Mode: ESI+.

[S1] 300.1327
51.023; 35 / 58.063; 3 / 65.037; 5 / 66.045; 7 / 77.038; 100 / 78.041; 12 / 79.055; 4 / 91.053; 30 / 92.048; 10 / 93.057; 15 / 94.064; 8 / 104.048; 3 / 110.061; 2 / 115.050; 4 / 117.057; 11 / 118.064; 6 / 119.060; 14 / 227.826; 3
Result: Likely formula C16H17N3O3 ([M+H]+, ion C16H18N3O3+). RT 0.8 min.

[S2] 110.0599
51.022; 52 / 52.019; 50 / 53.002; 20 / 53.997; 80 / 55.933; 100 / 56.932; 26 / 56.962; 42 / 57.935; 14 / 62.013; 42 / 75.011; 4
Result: Likely formula C6H7NO ([M+H]+, ion C6H8NO+). Much of the strong signal is not assigned to this ion. RT 0.4 min.

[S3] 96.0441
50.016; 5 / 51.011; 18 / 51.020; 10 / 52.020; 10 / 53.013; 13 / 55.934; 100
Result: Best ion formula, uncertain: C5H6NO+. Much of the strong signal is not assigned to this ion. RT 0.4 min.

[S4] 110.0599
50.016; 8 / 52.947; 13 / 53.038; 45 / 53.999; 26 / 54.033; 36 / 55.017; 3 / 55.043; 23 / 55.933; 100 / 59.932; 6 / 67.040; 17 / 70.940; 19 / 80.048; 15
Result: Likely formula C6H7NO ([M+H]+, ion C6H8NO+). Much of the strong signal is not assigned to this ion. RT 0.4 min.

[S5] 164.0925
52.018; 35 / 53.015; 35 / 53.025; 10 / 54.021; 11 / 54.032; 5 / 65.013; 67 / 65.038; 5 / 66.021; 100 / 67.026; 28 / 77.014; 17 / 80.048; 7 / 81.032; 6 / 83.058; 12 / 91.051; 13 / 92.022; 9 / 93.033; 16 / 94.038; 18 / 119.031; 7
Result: [M+H]+ of C7H9N5, probably 6-dimethylaminopurine, CN(C)c1ncnc2nc[nH]c12. RT 0.7 min.
Chance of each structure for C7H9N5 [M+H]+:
- 6-dimethylaminopurine, CN(C)c1ncnc2nc[nH]c12, p=0.87
- something else, p=0.13

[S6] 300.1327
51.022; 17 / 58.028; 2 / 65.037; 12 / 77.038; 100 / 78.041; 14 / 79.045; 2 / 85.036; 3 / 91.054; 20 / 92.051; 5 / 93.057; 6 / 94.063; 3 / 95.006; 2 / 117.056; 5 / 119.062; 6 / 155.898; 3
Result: Likely formula C16H17N3O3 ([M+H]+, ion C16H18N3O3+). RT 0.7 min.

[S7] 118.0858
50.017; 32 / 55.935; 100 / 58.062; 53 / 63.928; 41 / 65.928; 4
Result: Best ion formula, uncertain: C5H12NO2+. Much of the strong signal is not assigned to this ion. RT 0.3 min.

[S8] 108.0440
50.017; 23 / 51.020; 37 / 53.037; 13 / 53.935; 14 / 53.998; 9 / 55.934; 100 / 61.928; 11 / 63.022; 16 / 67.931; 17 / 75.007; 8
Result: Ion formula C6H6NO+; adduct and structure open. A better scan would help confirm this. Much of the strong signal is not assigned to this ion. RT 0.4 min.

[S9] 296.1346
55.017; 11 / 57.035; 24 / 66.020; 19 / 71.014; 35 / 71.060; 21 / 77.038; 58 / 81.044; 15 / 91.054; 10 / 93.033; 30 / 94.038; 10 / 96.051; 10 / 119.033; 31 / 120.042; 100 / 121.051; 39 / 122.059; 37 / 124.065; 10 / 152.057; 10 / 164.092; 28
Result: [M+H]+ of C12H17N5O4, probably N6,N6-Dimethyladenosine, CN(C)c1ncnc2c1ncn2C1OC(CO)C(O)C1O. RT 0.8 min.
Chance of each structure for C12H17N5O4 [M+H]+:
- N6,N6-Dimethyladenosine, CN(C)c1ncnc2c1ncn2C1OC(CO)C(O)C1O, p=0.79
- something else, p=0.21

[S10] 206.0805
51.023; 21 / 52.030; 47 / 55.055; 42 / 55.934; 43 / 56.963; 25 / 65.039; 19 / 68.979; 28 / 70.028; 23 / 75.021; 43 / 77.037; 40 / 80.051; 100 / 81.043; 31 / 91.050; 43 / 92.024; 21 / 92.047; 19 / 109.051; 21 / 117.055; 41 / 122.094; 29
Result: Likely formula C11H11NO3 ([M+H]+, ion C11H12NO3+). A better scan would help confirm this. RT 0.7 min.

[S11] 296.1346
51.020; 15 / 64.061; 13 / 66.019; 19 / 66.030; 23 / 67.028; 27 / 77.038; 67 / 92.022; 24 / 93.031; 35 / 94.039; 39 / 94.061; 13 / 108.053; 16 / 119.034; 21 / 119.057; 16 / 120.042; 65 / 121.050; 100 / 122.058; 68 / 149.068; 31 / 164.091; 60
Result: [M+H]+ of C12H17N5O4, probably N6,N6-Dimethyladenosine, CN(C)c1ncnc2c1ncn2C1OC(CO)C(O)C1O. RT 0.7 min.
Chance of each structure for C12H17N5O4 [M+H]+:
- N6,N6-Dimethyladenosine, CN(C)c1ncnc2c1ncn2C1OC(CO)C(O)C1O, p=0.79
- something else, p=0.21

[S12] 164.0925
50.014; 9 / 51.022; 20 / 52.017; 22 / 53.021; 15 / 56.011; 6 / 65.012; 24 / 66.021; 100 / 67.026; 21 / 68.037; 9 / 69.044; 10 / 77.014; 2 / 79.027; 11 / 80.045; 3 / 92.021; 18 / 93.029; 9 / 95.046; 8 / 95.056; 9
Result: [M+H]+ of C7H9N5; best candidate, uncertain: 6-dimethylaminopurine, CN(C)c1ncnc2nc[nH]c12. RT 0.7 min.
Chance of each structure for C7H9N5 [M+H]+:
- 6-dimethylaminopurine, CN(C)c1ncnc2nc[nH]c12, p=0.54
- something else, p=0.46

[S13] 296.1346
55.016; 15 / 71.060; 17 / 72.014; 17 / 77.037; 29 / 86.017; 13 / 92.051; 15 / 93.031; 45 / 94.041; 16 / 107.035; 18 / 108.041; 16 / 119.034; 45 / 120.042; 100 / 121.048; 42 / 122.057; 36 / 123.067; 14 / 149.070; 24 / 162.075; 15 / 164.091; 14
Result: [M+H]+ of C12H17N5O4, probably N6,N6-Dimethyladenosine, CN(C)c1ncnc2c1ncn2C1OC(CO)C(O)C1O. RT 0.7 min.
Chance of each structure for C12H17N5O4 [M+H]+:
- N6,N6-Dimethyladenosine, CN(C)c1ncnc2c1ncn2C1OC(CO)C(O)C1O, p=0.79
- something else, p=0.21

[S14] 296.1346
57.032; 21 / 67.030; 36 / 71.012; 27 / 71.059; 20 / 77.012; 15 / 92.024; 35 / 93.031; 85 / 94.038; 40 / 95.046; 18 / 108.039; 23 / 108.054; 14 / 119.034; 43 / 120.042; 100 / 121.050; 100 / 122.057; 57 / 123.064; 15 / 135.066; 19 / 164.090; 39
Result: [M+H]+ of C12H17N5O4, probably N6,N6-Dimethyladenosine, CN(C)c1ncnc2c1ncn2C1OC(CO)C(O)C1O. RT 0.7 min.
Chance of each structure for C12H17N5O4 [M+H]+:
- N6,N6-Dimethyladenosine, CN(C)c1ncnc2c1ncn2C1OC(CO)C(O)C1O, p=0.75
- something else, p=0.25

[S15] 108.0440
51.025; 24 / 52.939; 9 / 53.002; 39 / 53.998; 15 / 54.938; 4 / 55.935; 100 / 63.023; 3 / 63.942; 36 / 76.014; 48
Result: Best ion formula, uncertain: C6H6NO+. Much of the strong signal is not assigned to this ion. RT 0.5 min.

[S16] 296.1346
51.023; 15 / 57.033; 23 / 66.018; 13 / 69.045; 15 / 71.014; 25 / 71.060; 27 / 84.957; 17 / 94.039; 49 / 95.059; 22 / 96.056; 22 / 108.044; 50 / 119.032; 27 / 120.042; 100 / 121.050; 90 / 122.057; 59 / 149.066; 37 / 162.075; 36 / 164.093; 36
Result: [M+H]+ of C12H17N5O4, probably N6,N6-Dimethyladenosine, CN(C)c1ncnc2c1ncn2C1OC(CO)C(O)C1O. RT 0.7 min.
Chance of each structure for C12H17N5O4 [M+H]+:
- N6,N6-Dimethyladenosine, CN(C)c1ncnc2c1ncn2C1OC(CO)C(O)C1O, p=0.79
- something else, p=0.21

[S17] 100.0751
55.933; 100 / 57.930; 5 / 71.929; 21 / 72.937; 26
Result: Best ion formula, uncertain: C5H10NO+. Much of the strong signal is not assigned to this ion. RT 0.7 min.

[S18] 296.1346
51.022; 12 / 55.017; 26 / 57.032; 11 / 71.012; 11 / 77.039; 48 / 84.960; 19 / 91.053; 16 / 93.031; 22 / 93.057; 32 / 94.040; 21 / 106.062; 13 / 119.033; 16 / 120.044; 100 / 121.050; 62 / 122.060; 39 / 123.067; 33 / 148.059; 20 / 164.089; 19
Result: [M+H]+ of C12H17N5O4, probably N6,N6-Dimethyladenosine, CN(C)c1ncnc2c1ncn2C1OC(CO)C(O)C1O. A better scan would help confirm this. RT 0.8 min.
Chance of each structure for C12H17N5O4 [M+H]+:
- N6,N6-Dimethyladenosine, CN(C)c1ncnc2c1ncn2C1OC(CO)C(O)C1O, p=0.74
- something else, p=0.26

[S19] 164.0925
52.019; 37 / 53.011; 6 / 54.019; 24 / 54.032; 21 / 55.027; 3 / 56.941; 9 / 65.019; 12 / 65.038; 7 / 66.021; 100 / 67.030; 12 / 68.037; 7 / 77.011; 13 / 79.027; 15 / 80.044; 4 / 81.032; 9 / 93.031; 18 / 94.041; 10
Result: [M+H]+ of C7H9N5, probably 6-dimethylaminopurine, CN(C)c1ncnc2nc[nH]c12. RT 0.7 min.
Chance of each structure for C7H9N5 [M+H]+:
- 6-dimethylaminopurine, CN(C)c1ncnc2nc[nH]c12, p=0.83
- something else, p=0.17

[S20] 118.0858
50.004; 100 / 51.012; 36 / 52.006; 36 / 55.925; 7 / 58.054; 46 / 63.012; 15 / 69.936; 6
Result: Ion formula C5H12NO2+; adduct and structure open. A better scan would help confirm this. Much of the strong signal is not assigned to this ion. RT 0.8 min.

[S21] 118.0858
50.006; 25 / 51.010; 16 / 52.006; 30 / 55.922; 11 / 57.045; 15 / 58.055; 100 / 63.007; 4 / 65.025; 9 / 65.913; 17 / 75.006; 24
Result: Ion formula C5H12NO2+; adduct and structure open. Much of the strong signal is not assigned to this ion. RT 0.8 min.

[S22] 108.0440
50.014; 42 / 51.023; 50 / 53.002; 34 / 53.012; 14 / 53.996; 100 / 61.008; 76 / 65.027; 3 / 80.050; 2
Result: Ion formula C6H6NO+; adduct and structure open. A better scan would help confirm this. RT 0.4 min.

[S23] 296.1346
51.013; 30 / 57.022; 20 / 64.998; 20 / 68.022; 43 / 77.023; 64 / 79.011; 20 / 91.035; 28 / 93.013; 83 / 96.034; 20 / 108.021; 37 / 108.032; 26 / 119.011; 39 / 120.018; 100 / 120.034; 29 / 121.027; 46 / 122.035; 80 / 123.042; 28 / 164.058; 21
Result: [M+H]+ of C12H17N5O4; best candidate, uncertain: N6,N6-Dimethyladenosine, CN(C)c1ncnc2c1ncn2C1OC(CO)C(O)C1O. A better scan would help confirm this. RT 0.8 min.
Chance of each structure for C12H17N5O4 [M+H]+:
- N6,N6-Dimethyladenosine, CN(C)c1ncnc2c1ncn2C1OC(CO)C(O)C1O, p=0.54
- N(6),2'-O-dimethyladenosine, CNc1ncnc2c1ncn2C1OC(CO)C(O)C1OC, p=0.03
- something else, p=0.43

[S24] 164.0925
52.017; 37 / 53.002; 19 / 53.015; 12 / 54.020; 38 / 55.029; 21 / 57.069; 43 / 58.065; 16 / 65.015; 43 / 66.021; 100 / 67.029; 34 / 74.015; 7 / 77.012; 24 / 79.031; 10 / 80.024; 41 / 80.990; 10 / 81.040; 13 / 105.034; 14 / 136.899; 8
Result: Likely formula C7H9N5 ([M+H]+, ion C7H10N5+). RT 0.7 min.
Chance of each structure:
- 3-ethyl-[1,2,4]triazolo[4,3-b]pyridazin-8-amine, CCc1nnc2c(N)ccnn12 as [M+H]+, p=0.15
- 3,9-dimethyladenine, Cn1cnc2c(N)nc[n+](C)c21 as [M]+, p=0.09
- 2-[5-(dimethylamino)-1,2,4-triazin-3-yl]acetonitrile, CN(C)c1cnnc(CC#N)n1 as [M+H]+, p=0.03
- something else, p=0.73

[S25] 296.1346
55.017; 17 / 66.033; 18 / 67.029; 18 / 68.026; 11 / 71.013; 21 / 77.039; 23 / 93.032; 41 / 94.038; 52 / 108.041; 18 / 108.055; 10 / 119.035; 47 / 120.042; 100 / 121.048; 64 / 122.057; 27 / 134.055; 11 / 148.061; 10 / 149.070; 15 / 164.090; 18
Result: [M+H]+ of C12H17N5O4, probably N6,N6-Dimethyladenosine, CN(C)c1ncnc2c1ncn2C1OC(CO)C(O)C1O. RT 0.7 min.
Chance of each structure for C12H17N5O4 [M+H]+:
- N6,N6-Dimethyladenosine, CN(C)c1ncnc2c1ncn2C1OC(CO)C(O)C1O, p=0.74
- something else, p=0.26

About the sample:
Organism or sample type: Antarctic bacteria
MS platform: Agilent QTOF
Sample: medium: IMA
Dataset: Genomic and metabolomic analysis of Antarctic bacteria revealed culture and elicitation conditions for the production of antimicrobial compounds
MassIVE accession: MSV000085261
